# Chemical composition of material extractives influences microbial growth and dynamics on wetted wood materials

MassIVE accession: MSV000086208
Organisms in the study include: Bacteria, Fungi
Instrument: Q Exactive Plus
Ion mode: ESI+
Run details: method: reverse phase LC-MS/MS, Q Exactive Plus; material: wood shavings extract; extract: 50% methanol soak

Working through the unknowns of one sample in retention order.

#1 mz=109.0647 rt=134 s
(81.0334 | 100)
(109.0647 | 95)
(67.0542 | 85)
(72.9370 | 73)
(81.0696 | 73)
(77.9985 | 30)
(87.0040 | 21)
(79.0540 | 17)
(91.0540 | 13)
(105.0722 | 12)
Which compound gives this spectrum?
Best ion formula, uncertain: C7H9O+. This spectrum alone may not be enough to confirm it.
Peaks:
- 109.0647 C7H9O+ (precursor)
- 91.0540 C7H7+ (loss of H2O)
- 81.0696 C6H9+ (loss of CO)
- 81.0334 C5H5O+ (loss of C2H4)
- 79.0540 C6H7+ (loss of CH2O)
- 67.0542 C5H7+ (loss of C2H2O)

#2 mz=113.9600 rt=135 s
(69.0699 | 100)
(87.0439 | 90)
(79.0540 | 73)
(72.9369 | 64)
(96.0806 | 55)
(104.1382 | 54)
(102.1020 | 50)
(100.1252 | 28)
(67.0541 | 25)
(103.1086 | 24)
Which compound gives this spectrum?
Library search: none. No confident formula.

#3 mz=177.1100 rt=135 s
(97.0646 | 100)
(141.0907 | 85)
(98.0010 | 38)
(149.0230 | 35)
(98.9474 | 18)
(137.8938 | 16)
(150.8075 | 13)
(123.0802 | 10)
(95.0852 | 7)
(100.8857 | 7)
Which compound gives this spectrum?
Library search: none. No confident formula.

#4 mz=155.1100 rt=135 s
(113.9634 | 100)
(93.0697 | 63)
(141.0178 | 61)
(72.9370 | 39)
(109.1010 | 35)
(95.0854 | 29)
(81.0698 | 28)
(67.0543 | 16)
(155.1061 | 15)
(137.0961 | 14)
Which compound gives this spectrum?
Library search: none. No confident formula.

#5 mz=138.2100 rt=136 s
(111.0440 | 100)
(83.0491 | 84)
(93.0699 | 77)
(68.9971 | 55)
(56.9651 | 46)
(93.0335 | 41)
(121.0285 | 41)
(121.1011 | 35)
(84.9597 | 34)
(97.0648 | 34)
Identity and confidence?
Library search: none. No confident formula.

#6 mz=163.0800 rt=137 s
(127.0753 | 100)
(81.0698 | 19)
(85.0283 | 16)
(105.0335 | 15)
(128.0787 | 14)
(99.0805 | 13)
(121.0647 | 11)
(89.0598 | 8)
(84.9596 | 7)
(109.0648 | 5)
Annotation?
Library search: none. No confident formula. Low-mass fragments fit 99.0805 C6H11O+, 89.0598 C4H9O2+.

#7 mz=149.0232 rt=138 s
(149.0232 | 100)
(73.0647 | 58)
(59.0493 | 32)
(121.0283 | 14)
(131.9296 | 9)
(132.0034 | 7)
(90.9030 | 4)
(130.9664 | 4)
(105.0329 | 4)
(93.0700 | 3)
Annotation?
Best ion formula, uncertain: C8H5O3+. This spectrum alone may not be enough to confirm it.

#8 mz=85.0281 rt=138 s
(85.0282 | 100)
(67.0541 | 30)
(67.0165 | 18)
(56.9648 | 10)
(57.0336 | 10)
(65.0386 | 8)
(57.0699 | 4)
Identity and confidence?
Ion C4H5O2+, likely [M+H]+ of C4H4O2; structure open.

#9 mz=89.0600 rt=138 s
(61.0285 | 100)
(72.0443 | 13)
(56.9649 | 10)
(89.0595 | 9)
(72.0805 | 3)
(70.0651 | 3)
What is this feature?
Tentatively Ethyl acetate, CCOC(C)=O or a related isomer (C4H8O2, [M+H]+).
Peaks:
- 89.0595 C4H9O2+ (precursor)
- 61.0285 C2H5O2+ (loss of C2H4)
Candidates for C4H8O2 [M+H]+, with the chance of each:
- 24% Ethyl acetate, CCOC(C)=O
- 76% not listed

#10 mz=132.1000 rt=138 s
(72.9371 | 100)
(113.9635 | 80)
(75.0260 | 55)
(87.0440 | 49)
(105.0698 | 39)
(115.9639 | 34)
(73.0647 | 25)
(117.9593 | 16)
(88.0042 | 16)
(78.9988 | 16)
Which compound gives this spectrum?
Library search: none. No confident formula. Low-mass fragments fit 87.0440 C4H7O2+, 73.0647 C4H9O+.

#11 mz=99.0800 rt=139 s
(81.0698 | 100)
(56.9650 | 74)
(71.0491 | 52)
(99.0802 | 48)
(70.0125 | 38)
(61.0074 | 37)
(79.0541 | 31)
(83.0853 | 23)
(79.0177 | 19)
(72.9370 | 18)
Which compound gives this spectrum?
Ion C6H11O+, likely [M+H]+ of C6H10O; structure open.

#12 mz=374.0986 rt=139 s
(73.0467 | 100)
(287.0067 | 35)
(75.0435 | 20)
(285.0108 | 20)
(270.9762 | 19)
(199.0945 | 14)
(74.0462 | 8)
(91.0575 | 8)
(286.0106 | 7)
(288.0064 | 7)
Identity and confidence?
Likely metal adduct ion.

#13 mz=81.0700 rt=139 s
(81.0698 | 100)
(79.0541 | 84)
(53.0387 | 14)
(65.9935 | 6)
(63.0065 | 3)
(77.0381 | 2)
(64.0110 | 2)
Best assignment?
The ion is C6H9+. Possibly formed in the source.

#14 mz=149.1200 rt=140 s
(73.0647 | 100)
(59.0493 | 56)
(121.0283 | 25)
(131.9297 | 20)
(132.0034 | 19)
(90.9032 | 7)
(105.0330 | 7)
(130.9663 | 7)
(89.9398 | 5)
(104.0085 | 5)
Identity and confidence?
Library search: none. No confident formula.

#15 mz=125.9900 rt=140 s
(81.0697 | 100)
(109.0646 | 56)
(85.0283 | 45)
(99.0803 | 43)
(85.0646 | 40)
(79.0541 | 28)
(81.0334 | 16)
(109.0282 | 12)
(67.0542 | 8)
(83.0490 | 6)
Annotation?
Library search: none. No confident formula.

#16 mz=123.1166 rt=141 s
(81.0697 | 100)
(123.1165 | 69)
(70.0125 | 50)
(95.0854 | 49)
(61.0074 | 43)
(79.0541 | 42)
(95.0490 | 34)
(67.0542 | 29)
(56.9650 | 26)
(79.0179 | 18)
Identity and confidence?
Best ion formula, uncertain: C9H15+. This spectrum alone may not be enough to confirm it.
Peaks:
- 123.1165 C9H15+ (precursor)
- 95.0854 C7H11+ (loss of C2H4)
- 81.0697 C6H9+ (loss of C3H6)
- 79.0541 C6H7+ (loss of C3H8)
- 67.0542 C5H7+ (loss of C4H8)

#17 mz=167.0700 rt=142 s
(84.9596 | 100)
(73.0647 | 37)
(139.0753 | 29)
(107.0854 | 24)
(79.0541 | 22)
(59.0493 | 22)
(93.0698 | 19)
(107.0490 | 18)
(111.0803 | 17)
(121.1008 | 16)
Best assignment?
Ion C9H11O3+, likely [M+H]+ of C9H10O3; structure open.

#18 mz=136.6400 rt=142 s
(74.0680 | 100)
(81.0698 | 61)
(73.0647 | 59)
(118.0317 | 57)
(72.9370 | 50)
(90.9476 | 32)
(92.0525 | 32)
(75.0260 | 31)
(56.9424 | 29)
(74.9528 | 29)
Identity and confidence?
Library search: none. No confident formula.

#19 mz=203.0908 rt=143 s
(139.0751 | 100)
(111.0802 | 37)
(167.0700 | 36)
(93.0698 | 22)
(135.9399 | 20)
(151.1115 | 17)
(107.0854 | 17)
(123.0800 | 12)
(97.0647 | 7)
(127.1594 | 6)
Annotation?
Ion C9H15O5+, likely [M+H]+ of C9H14O5; structure open.
Peaks:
- 167.0700 C9H11O3+ (loss of 2 H2O)
- 139.0751 C8H11O2+ (loss of CH2O2 + H2O)
- 123.0800 C8H11O+ (loss of CH4O4)
- 111.0802 C7H11O+ (loss of C2H4O4)
- 107.0854 C8H11+ (loss of CH4O5)
- 97.0647 C6H9O+ (loss of C3H6O4)
- 93.0698 C7H9+ (loss of C2H6O5)

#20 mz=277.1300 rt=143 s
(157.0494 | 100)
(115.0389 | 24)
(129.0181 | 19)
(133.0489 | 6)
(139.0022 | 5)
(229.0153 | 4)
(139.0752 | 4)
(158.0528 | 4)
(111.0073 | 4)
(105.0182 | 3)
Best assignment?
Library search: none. No confident formula. Low-mass fragments fit 157.0494 C7H9O4+, 129.0181 C5H5O4+, 115.0389 C5H7O3+.

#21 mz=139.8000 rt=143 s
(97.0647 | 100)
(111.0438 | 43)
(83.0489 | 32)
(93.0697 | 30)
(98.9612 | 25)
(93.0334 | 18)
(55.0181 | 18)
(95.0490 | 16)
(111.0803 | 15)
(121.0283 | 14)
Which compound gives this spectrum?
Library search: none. No confident formula.

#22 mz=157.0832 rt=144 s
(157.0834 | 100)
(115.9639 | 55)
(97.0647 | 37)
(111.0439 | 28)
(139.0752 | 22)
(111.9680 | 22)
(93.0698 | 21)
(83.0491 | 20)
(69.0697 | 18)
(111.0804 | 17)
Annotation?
Best ion formula, uncertain: C6H14NaO3+. This scan alone may not settle the call.

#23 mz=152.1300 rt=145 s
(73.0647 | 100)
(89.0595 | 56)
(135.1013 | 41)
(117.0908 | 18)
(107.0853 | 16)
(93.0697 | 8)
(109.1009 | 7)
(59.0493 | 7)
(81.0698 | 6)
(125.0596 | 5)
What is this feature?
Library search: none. No confident formula. Low-mass fragments fit 109.1009 C8H13+, 107.0853 C8H11+, 93.0697 C7H9+, 81.0698 C6H9+.

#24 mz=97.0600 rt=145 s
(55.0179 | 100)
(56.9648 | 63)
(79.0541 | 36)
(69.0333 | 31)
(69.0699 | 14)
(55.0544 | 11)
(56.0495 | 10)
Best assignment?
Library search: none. No confident formula.

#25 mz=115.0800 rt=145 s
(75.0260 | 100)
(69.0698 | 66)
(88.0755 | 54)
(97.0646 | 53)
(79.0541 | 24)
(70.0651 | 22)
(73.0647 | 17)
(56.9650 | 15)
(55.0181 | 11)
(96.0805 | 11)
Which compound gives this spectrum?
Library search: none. No confident formula.

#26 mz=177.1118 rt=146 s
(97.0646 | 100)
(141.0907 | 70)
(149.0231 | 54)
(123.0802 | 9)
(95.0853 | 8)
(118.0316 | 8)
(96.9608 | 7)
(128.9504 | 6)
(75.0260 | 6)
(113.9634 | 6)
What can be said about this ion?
Ion C8H17O4+, likely [M+H]+ of C8H16O4; structure open.
Peaks:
- 141.0907 C8H13O2+ (loss of 2 H2O)
- 123.0802 C8H11O+ (loss of 3 H2O)
- 97.0646 C6H9O+ (loss of C2H8O3)
- 95.0853 C7H11+ (loss of CH6O4)
Candidates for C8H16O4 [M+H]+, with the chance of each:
- 16% 2,3,5,6-tetramethyl-1,4-dioxane-2,5-diol, CC1OC(C)(O)C(C)OC1(C)O
- 4% 2-(hydroxymethyl)-2,4,5-trimethyloxolane-3,4-diol, CC1OC(C)(CO)C(O)C1(C)O
- 80% not listed

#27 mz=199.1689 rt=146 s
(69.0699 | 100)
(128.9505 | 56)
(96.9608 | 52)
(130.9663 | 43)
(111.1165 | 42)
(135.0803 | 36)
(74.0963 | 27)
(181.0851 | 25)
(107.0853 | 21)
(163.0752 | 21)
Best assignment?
Ion C12H23O2+, likely [M+H]+ of C12H22O2; structure open. Much of the strong signal is not assigned to this ion.

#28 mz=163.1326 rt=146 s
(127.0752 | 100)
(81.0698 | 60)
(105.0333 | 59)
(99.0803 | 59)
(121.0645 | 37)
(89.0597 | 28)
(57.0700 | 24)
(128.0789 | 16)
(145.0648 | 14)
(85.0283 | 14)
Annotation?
Ion C8H19O3+, likely [M+H]+ of C8H18O3; structure open.

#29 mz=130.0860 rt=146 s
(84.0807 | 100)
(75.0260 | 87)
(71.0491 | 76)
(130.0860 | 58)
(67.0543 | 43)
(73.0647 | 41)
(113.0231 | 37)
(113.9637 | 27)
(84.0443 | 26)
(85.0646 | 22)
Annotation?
Ion C6H12NO2+, likely [M+H]+ of C6H11NO2; structure open.
Peaks:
- 130.0860 C6H12NO2+ (precursor)
- 85.0646 C5H9O+ (loss of CH3NO)
- 84.0807 C5H10N+ (loss of CH2O2)
- 84.0443 C4H6NO+ (loss of C2H6O)
- 73.0647 C4H9O+ (loss of C2H3NO)
- 71.0491 C4H7O+ (loss of C2H5NO)
- 67.0543 C5H7+ (loss of CH5NO2)

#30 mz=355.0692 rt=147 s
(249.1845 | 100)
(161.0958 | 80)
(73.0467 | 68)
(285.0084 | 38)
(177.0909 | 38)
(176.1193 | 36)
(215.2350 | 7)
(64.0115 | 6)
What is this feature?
Likely siloxane background ion. This scan alone may not settle the call.

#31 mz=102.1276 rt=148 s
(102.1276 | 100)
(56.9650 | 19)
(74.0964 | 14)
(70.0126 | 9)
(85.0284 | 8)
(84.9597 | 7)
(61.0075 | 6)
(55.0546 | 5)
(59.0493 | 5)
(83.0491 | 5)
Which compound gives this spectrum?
The ion is C6H16N+.

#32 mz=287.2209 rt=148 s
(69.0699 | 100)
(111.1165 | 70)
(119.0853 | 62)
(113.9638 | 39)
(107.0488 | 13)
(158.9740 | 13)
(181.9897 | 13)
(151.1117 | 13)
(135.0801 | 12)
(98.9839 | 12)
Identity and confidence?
Likely 2,2,4-Trimethyl-1,3-pentadienol diisobutyrate, CC(C)C(=O)OCC(C)(C)C(OC(=O)C(C)C)C(C)C (C16H30O4, [M+H]+). Likely class: Carboxylic acids and derivatives.
Peaks:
- 151.1117 C10H15O+ (loss of C6H16O3)
- 135.0801 C9H11O+ (loss of C7H20O3)
- 119.0853 C9H11+ (loss of C7H20O4)
- 111.1165 C8H15+ (loss of C8H16O4)
- 107.0488 C7H7O+ (loss of C9H24O3)
- 69.0699 C5H9+
Candidates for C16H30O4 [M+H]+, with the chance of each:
- 77% 2,2,4-Trimethyl-1,3-pentadienol diisobutyrate, CC(C)C(=O)OCC(C)(C)C(OC(=O)C(C)C)C(C)C
- 23% not listed

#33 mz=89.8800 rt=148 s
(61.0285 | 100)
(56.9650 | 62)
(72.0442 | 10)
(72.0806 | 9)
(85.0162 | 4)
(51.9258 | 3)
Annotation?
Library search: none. No confident formula.

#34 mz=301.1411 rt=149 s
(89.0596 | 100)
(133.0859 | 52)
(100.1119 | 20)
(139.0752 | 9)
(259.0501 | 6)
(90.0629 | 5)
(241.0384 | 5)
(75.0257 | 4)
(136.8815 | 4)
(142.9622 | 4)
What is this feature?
Ion C16H22NaO4+, likely [M+Na]+ of C16H22O4; structure open. Likely class: Benzene and substituted derivatives. This ion alone may not settle the call.
Peaks:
- 139.0752 C8H11O2+ (loss of C8H11NaO2)
